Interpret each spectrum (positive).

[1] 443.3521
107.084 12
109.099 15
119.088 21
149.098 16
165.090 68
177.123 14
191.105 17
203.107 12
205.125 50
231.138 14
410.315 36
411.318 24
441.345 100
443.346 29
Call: Tentative composition C29H47O3+. Some main peaks are unassigned, so the spectrum may be mixed. Eluted at 9.5 min.

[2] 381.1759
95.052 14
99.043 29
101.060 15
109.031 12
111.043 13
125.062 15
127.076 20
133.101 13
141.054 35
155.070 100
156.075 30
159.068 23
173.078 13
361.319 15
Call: Tentative composition C16H29O10+. Eluted at 8.9 min.
Fragment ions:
  m/z 99.043 C5H7O2+
  m/z 101.060 C5H9O2+
  m/z 127.076 C7H11O2+
  m/z 133.101 C10H13+
  m/z 141.054 C7H9O3+
  m/z 155.070 C8H11O3+

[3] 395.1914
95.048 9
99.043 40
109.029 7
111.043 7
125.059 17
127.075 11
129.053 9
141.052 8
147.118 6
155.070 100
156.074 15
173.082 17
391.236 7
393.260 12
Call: Tentative composition C17H31O10+. Eluted at 8.7 min.
Fragment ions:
  m/z 95.048 C6H7O+
  m/z 99.043 C5H7O2+
  m/z 125.059 C7H9O2+
  m/z 127.075 C7H11O2+
  m/z 129.053 C6H9O3+
  m/z 155.070 C8H11O3+

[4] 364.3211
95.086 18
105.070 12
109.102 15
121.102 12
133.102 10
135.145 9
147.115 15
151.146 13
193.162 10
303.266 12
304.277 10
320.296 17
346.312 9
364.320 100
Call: Ion formula C23H42NO2+; adduct and structure open. Eluted at 8.8 min.

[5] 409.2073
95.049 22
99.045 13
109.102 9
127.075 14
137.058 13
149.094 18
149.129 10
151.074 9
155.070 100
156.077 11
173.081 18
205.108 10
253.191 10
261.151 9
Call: Small ions: 109.102 C8H13+, 95.049 C6H7O+. No confident formula. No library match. Eluted at 8.8 min.

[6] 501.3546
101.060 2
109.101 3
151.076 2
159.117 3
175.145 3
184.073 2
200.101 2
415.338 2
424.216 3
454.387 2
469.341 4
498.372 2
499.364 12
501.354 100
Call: Small ions: 159.117 C12H15+, 109.101 C8H13+, 101.060 C5H9O2+. No confident formula. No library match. Eluted at 9.4 min.

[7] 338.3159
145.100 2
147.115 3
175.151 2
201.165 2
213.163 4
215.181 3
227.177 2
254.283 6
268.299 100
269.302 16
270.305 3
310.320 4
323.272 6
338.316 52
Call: Ranked ion formulas (unconfirmed): C20H40N3O+ 0.30. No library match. Eluted at 9.9 min.

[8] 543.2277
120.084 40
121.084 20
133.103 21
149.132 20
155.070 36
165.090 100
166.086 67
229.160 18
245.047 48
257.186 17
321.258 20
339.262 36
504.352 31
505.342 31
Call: Small ions: 149.132 C11H17+. No confident formula. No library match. Eluted at 8.9 min.

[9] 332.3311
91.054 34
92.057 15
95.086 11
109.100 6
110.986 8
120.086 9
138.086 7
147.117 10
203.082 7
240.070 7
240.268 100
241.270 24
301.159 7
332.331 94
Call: Tentatively Benzyl-dimethyl-tetradecylammonium, CCCCCCCCCCCCCC[N+](C)(C)Cc1ccccc1 or a related isomer (C23H42N, [M]+). Class: Benzene and substituted derivatives. Eluted at 9.8 min.
Fragment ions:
  m/z 91.054 C7H7+
  m/z 95.086 C7H11+
  m/z 147.117 C11H15+
  m/z 240.268 C16H34N+
  m/z 332.331 precursor
Chance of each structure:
  Benzyl-dimethyl-tetradecylammonium, CCCCCCCCCCCCCC[N+](C)(C)Cc1ccccc1 as [M]+ (0.56)
  N-benzylhexadecan-1-amine, CCCCCCCCCCCCCCCCNCc1ccccc1 as [M+H]+ (0.04)
  Piptamine(antibiotic), CCCCCCCCCCCCCCCN(C)Cc1ccccc1 as [M+H]+ (0.03)
  not listed (0.37)

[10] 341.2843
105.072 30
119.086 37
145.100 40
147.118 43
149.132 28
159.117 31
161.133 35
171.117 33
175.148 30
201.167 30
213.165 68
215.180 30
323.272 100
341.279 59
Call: Small ions: 171.117 C13H15+, 161.133 C12H17+, 159.117 C12H15+, 149.132 C11H17+, 145.100 C11H13+. No confident formula. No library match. Eluted at 9.7 min.

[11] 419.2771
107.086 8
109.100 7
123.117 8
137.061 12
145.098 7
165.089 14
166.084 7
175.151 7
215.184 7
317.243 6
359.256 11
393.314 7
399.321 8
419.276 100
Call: Tentative composition C25H39O5+. This scan alone may not settle the call. Eluted at 9.5 min.

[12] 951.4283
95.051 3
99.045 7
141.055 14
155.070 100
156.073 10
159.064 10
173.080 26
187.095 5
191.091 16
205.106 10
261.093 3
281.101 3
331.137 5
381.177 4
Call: Small ions: 155.070 C8H11O3+, 141.055 C7H9O3+, 99.045 C5H7O2+. No confident formula. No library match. Eluted at 8.7 min.

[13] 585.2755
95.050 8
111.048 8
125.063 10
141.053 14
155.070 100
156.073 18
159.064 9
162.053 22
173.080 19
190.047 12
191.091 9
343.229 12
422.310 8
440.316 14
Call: Small ions: 155.070 C8H11O3+. No confident formula. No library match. Eluted at 9.2 min.

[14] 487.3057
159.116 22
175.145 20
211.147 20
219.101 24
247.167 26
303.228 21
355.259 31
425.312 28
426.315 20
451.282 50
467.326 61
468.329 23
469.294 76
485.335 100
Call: Ion formula C29H43O6+; adduct and structure open. Eluted at 9.0 min.

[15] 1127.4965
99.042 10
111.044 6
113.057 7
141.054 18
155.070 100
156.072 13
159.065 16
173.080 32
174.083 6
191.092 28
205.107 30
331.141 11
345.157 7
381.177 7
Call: Tentative composition C54H79O25+. Eluted at 8.7 min.
Fragment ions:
  m/z 111.044 C6H7O2+
  m/z 141.054 C7H9O3+
  m/z 155.070 C8H11O3+
  m/z 159.065 C7H11O4+
  m/z 173.080 C8H13O4+
  m/z 191.092 C8H15O5+
  m/z 205.107 C9H17O5+
  m/z 381.177 C16H29O10+

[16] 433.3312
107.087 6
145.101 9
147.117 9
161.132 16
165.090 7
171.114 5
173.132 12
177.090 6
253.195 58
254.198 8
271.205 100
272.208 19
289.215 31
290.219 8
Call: Tentatively Gitogenin, CC1CCC2(OC1)OC1CC3C4CCC5CC(O)C(O)CC5(C)C4CCC3(C)C1C2C or a related isomer (C27H44O4, [M+H]+). Eluted at 9.8 min.
Fragment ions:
  m/z 145.101 C11H13+
  m/z 147.117 C11H15+
  m/z 161.132 C12H17+
  m/z 165.090 C10H13O2+
  m/z 173.132 C13H17+
  m/z 177.090 C11H13O2+
  m/z 271.205 C19H27O+
  m/z 289.215 C19H29O2+
Chance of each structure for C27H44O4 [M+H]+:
  Gitogenin, CC1CCC2(OC1)OC1CC3C4CCC5CC(O)C(O)CC5(C)C4CCC3(C)C1C2C (0.39)
  Rockogenin, CC1CCC2(OC1)OC1CC3C4CCC5CC(O)CCC5(C)C4CC(O)C3(C)C1C2C (0.07)
  Chlorogenin, CC1CCC2(OC1)OC1CC3C4CC(O)C5CC(O)CCC5(C)C4CCC3(C)C1C2C (0.05)
  5beta-spirostan-1beta,3alpha-diol, CC1CCC2(OC1)OC1CC3C4CCC5CC(O)CC(O)C5(C)C4CCC3(C)C1C2C (0.04)
  not listed (0.45)

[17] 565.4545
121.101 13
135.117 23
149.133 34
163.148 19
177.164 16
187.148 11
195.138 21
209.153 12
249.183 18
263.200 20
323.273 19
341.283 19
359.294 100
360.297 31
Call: Small ions: 163.148 C12H19+, 149.133 C11H17+, 135.117 C10H15+, 121.101 C9H13+. Ranked ion formulas (unconfirmed): C33H61N2O5+ 0.09. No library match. Eluted at 9.9 min.

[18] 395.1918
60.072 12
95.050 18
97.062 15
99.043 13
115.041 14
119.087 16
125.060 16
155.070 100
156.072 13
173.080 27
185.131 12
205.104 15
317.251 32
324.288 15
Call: Tentative composition C17H31O10+. Eluted at 9.7 min.

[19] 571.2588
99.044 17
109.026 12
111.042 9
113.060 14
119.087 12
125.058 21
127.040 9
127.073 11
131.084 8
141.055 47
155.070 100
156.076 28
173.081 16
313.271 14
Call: Tentative composition C24H43O15+. This scan alone may not settle the call. Eluted at 9.0 min.
Fragment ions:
  m/z 99.044 C5H7O2+
  m/z 113.060 C6H9O2+
  m/z 127.040 C6H7O3+
  m/z 141.055 C7H9O3+
  m/z 155.070 C8H11O3+
  m/z 173.081 C8H13O4+
  m/z 313.271 C19H37O3+
Chance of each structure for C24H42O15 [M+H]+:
  OCC1OC2COCC3C(CO)OC(COCC4C(CO)OC(COCC1C(O)C2O)C(O)C4O)C(O)C3O (0.16)
  not listed (0.84)

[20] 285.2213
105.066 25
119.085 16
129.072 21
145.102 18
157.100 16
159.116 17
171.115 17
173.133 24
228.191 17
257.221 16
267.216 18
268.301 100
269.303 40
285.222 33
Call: Tentative composition C20H29O+. Some main peaks are unassigned, so the spectrum may be mixed. Eluted at 9.1 min.

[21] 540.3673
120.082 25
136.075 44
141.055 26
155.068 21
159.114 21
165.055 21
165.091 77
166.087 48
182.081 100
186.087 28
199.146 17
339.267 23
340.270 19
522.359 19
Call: Ion C33H50NO5+, likely [M+H]+ of C33H49NO5; structure open. Class: Steroids and steroid derivatives. Eluted at 9.0 min.
Fragment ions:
  m/z 136.075 C8H10NO+
  m/z 141.055 C7H9O3+
  m/z 165.055 C9H9O3+
  m/z 165.091 C10H13O2+
  m/z 182.081 C9H12NO3+
  m/z 339.267 C24H35O+
  m/z 522.359 C33H48NO4+
Chance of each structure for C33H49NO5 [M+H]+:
  tyrosinolithocholic acid, CC(CCC(=O)NC(Cc1ccc(O)cc1)C(=O)O)C1CCC2C3CCC4CC(O)CCC4(C)C3CCC12C (0.37)
  Phenylalanine conjugated chenodeoxycholic acid, CC(CCC(=O)NC(Cc1ccccc1)C(=O)O)C1CCC2C3C(O)CC4CC(O)CCC4(C)C3CCC12C (0.07)
  CC(CCC(=O)NC(Cc1cccc(O)c1)C(=O)O)C1CCC2C3CCC4CC(O)CCC4(C)C3CCC12C (in silico) (0.06)
  not listed (0.50)

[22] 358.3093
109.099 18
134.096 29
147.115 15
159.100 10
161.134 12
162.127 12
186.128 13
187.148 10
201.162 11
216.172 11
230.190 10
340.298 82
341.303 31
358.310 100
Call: Tentative composition C24H40NO+. Eluted at 9.6 min.

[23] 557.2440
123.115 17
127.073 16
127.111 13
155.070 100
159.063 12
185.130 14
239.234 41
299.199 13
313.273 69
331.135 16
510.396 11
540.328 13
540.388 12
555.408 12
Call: Small ions: 155.070 C8H11O3+. No confident formula. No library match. Eluted at 9.2 min.

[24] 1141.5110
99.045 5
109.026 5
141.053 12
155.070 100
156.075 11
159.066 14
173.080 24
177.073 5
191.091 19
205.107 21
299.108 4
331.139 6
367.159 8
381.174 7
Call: Tentative composition C48H85O30+. Class: Organooxygen compounds. Eluted at 8.8 min.
Fragment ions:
  m/z 99.045 C5H7O2+
  m/z 155.070 C8H11O3+
  m/z 159.066 C7H11O4+
  m/z 173.080 C8H13O4+
  m/z 191.091 C8H15O5+
  m/z 205.107 C9H17O5+
  m/z 331.139 C15H23O8+
  m/z 367.159 C15H27O10+
  m/z 381.174 C16H29O10+

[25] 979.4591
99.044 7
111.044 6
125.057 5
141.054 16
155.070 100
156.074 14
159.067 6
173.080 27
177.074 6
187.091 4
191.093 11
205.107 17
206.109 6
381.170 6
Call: Small ions: 155.070 C8H11O3+, 99.044 C5H7O2+. No confident formula. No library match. Eluted at 8.9 min.

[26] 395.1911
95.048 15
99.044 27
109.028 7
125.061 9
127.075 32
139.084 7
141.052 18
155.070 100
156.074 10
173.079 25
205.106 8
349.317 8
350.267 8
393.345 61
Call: Ion C17H31O10+, likely [M+H]+ of C17H30O10; structure open. Eluted at 9.2 min.
Fragment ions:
  m/z 99.044 C5H7O2+
  m/z 109.028 C6H5O2+
  m/z 127.075 C7H11O2+
  m/z 155.070 C8H11O3+
  m/z 205.106 C9H17O5+

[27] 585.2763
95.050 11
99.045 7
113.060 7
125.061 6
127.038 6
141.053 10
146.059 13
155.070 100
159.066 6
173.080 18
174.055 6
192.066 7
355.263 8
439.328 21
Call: Small ions: 113.060 C6H9O2+, 99.045 C5H7O2+, 95.050 C6H7O+. No confident formula. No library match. Eluted at 8.6 min.

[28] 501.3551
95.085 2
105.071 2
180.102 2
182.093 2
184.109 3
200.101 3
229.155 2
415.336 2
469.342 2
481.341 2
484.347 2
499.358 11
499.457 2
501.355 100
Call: Small ions: 95.085 C7H11+. No confident formula. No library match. Eluted at 9.5 min.

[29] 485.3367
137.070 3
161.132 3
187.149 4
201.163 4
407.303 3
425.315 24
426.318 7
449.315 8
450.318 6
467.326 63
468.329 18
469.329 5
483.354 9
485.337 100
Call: Ion C29H45N2O4+, likely [M+H]+ of C29H44N2O4; structure open. Class: Steroids and steroid derivatives. Eluted at 8.9 min.
Fragment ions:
  m/z 137.070 C7H9N2O+
  m/z 161.132 C12H17+
  m/z 187.149 C14H19+
  m/z 201.163 C15H21+
  m/z 407.303 C27H39N2O+
  m/z 425.315 C27H41N2O2+
  m/z 449.315 C29H41N2O2+
  m/z 467.326 C29H43N2O3+
  m/z 485.337 precursor
Chance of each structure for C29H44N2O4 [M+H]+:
  CC(CCC(=O)Nc1ncccc1O)C1CCC2C3CCC4CC(O)CCC4(C)C3CC(O)C12C (in silico) (0.07)
  CC(CCC(=O)Nc1ncccc1O)C1CCC2C3C(O)CC4CC(O)CCC4(C)C3CCC12C (in silico) (0.05)
  CC(CCC(=O)Nc1ncccc1O)C1CCC2C3CC(O)C4CC(O)CCC4(C)C3CCC12C (in silico) (0.03)
  not listed (0.85)

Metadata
Listed for the study as a whole: Homo sapiens, Rattus norvegicus
Acquired on: maXis
Preparation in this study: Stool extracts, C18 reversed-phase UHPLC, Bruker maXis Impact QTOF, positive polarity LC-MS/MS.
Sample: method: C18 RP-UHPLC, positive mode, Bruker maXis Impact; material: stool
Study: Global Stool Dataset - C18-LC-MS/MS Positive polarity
